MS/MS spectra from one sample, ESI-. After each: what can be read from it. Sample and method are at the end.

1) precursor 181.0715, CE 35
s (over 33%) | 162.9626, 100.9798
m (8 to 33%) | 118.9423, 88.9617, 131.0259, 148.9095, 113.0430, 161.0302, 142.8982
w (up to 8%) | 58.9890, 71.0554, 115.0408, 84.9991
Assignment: Tentative composition C6H13O6-. Some main peaks are unassigned, so the spectrum may be mixed. Elutes at 18.4 min.

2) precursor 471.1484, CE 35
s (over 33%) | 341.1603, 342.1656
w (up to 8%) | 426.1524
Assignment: Ranked ion formulas (unconfirmed): C25H27O7S- 0.40. Elutes at 18.3 min.

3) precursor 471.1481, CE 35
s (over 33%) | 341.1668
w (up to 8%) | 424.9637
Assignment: Ranked ion formulas (unconfirmed): C25H29O5P2- 0.15; C28H24ClN2O3- 0.09. Elutes at 18.0 min.

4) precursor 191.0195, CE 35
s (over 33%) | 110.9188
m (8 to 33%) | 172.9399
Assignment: Reads as inorganic or metal-containing ion. A better scan would help confirm this. The spectrum may be mixed. Elutes at 18.2 min.

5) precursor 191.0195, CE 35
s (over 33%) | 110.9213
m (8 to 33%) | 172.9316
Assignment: Reads as inorganic or metal-containing ion. Elutes at 18.2 min.

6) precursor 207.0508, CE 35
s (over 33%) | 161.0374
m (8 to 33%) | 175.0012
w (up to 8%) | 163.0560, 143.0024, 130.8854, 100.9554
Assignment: Tentative composition C7H11O7-. Some main peaks are unassigned, so the spectrum may be mixed. Elutes at 18.2 min.

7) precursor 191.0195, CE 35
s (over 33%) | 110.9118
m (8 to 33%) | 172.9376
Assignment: Reads as inorganic or metal-containing ion. A better scan would help confirm this. The spectrum may be mixed. Elutes at 17.7 min.

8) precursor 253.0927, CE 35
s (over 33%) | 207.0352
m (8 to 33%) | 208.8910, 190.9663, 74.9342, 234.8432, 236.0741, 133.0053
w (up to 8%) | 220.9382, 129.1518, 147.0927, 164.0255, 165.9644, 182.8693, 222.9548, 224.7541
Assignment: Tentative composition C9H17O8-. Some main peaks are unassigned, so the spectrum may be mixed. Elutes at 17.7 min.

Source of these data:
Listed for the study as a whole: Petroselinum crispum, blank sample
Instrument: LTQ-FT (Thermo Fisher Scientific)
Sample: organism: Petroselinum crispum; tissue: root; cultivar: Paramount; treatment: cultivation shelf grown, 15N labeled
Project: LC-MS analysis of parsley
Repository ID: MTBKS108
